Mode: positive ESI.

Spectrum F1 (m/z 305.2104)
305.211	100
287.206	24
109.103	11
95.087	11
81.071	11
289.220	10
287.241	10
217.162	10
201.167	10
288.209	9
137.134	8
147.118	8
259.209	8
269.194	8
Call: The ion is C19H29O3+. This scan alone may not settle the call. Eluted at 6.0 min.

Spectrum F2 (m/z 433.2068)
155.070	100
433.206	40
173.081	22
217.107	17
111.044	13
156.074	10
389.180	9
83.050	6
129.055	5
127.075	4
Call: [M+H]+ of C20H32O10; best candidate, uncertain: 1,4,7,14,17,20-hexaoxacyclohexacosane-8,13,21,26-tetrone, O=C1CCCCC(=O)OCCOCCOC(=O)CCCCC(=O)OCCOCCO1. Estimated probability 0.67. Eluted at 6.0 min.
Chance of each structure for C20H32O10 [M+H]+: 1,4,7,14,17,20-hexaoxacyclohexacosane-8,13,21,26-tetrone, O=C1CCCCC(=O)OCCOCCOC(=O)CCCCC(=O)OCCOCCO1 (67%); not listed (33%)
Annotated peaks: 83.050 = C5H7O+; 111.044 = C6H7O2+; 127.075 = C7H11O2+; 129.055 = C6H9O3+; 155.070 = C8H11O3+; 173.081 = C8H13O4+; 217.107 = C10H17O5+; 389.180 = C18H29O9+ (C2H4O lost); 433.206 = precursor

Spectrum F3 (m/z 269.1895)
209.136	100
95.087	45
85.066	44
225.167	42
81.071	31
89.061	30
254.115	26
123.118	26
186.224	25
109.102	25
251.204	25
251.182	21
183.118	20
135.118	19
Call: Fragments with one fitting formula: 135.118 C10H15+, 123.118 C9H15+, 109.102 C8H13+, 85.066 C5H9O+. Formula: undetermined. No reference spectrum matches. Eluted at 5.8 min.

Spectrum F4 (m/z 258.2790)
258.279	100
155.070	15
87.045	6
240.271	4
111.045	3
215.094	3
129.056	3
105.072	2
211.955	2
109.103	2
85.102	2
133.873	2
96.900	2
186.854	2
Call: Best ion formula, uncertain: C16H36NO+. Eluted at 5.9 min.

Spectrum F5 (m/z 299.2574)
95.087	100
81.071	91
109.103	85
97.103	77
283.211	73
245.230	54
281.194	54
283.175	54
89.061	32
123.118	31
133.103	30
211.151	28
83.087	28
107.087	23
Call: The ion is C18H35O3+. This scan alone may not settle the call. Eluted at 5.8 min.

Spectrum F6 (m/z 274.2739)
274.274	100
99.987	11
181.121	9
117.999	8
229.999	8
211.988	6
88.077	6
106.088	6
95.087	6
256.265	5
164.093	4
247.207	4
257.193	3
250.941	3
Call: The ion is C16H36NO2+. Eluted at 5.8 min.

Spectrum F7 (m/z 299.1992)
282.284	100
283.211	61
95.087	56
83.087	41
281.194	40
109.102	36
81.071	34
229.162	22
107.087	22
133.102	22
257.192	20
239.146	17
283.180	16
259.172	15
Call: Fragments with one fitting formula: 133.102 C10H13+, 109.102 C8H13+, 107.087 C8H11+, 95.087 C7H11+, 83.087 C6H11+, 81.071 C6H9+. Formula: undetermined. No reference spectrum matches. Eluted at 5.9 min.

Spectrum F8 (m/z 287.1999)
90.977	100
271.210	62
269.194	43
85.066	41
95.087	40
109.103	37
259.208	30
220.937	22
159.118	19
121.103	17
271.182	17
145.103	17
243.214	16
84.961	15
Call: Fragments with one fitting formula: 121.103 C9H13+, 109.103 C8H13+, 85.066 C5H9O+. Formula: undetermined. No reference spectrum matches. Eluted at 6.0 min.

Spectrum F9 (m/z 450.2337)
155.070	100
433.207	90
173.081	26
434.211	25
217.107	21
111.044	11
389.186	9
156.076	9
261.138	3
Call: [M+NH4]+ of C20H32O10, probably 1,4,7,14,17,20-hexaoxacyclohexacosane-8,13,21,26-tetrone, O=C1CCCCC(=O)OCCOCCOC(=O)CCCCC(=O)OCCOCCO1. Estimated probability 0.74. Eluted at 6.0 min.
Chance of each structure for C20H32O10 [M+NH4]+: 1,4,7,14,17,20-hexaoxacyclohexacosane-8,13,21,26-tetrone, O=C1CCCCC(=O)OCCOCCOC(=O)CCCCC(=O)OCCOCCO1 (74%); not listed (26%)
Annotated peaks: 111.044 = C6H7O2+; 155.070 = C8H11O3+; 173.081 = C8H13O4+; 217.107 = C10H17O5+; 433.207 = C20H33O10+ (NH3 lost)

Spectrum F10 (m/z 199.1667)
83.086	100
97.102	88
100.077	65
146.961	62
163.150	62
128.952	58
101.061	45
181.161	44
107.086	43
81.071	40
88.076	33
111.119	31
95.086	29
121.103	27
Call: Formula: undetermined. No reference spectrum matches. Eluted at 5.9 min.

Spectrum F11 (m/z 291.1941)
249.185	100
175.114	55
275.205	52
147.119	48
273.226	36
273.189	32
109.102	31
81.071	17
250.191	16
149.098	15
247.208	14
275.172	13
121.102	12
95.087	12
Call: Neutral losses: C2H2O to 249.185. Fragments with one fitting formula: 121.102 C9H13+, 109.102 C8H13+, 95.087 C7H11+, 81.071 C6H9+. Formula: undetermined. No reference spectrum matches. Eluted at 5.9 min.

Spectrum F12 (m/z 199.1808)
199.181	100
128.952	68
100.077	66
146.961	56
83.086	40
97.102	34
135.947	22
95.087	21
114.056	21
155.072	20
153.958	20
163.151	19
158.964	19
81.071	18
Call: Best ion formula, uncertain: C11H23N2O+. This spectrum alone may not be enough to confirm it. Eluted at 6.0 min.

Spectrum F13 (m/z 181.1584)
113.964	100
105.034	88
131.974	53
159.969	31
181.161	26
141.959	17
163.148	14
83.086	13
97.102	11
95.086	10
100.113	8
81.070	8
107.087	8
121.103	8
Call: The ion is C12H21O+. Much of the strong signal is not assigned to this ion. Eluted at 5.9 min.

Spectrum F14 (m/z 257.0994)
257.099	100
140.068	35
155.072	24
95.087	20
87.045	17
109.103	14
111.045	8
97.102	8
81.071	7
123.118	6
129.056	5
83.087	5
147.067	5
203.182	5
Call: Ion C10H18NaO6+, likely [M+Na]+ of C10H18O6; structure open. This ion alone may not settle the call. Estimated probability 0.71. Eluted at 5.8 min.
Annotated peaks: 81.071 = C6H9+ (C4H9NaO6 lost); 83.087 = C6H11+ (C4H7NaO6 lost); 87.045 = C4H7O2+ (C6H11NaO4 lost); 95.087 = C7H11+ (C3H7NaO6 lost); 97.102 = C7H13+ (C3H5NaO6 lost); 109.103 = C8H13+ (C2H5NaO6 lost); 111.045 = C6H7O2+ (C4H11NaO4 lost); 129.056 = C6H9O3+ (C4H9NaO3 lost); 147.067 = C6H11O4+ (C4H7NaO2 lost); 257.099 = precursor

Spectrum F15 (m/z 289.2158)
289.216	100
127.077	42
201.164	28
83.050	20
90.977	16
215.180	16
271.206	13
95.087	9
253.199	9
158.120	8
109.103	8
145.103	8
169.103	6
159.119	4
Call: The ion is C19H29O2+. Estimated probability 0.94. Eluted at 5.8 min.
Annotated peaks: 83.050 = C5H7O+; 95.087 = C7H11+ (C12H18O2 lost); 109.103 = C8H13+ (C11H16O2 lost); 201.164 = C15H21+ (C4H8O2 lost); 215.180 = C16H23+ (C3H6O2 lost); 271.206 = C19H27O+ (H2O lost); 289.216 = precursor

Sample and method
MS platform: Q Exactive
Preparation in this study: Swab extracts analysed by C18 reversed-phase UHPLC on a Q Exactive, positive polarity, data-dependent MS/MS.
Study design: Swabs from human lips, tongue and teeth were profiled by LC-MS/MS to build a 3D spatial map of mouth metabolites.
Method: C18 RP-UHPLC, Q Exactive, positive mode
Run type: standard
Data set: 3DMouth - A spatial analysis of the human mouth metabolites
Keywords: Human, Swab, Mouth, Teeth
MassIVE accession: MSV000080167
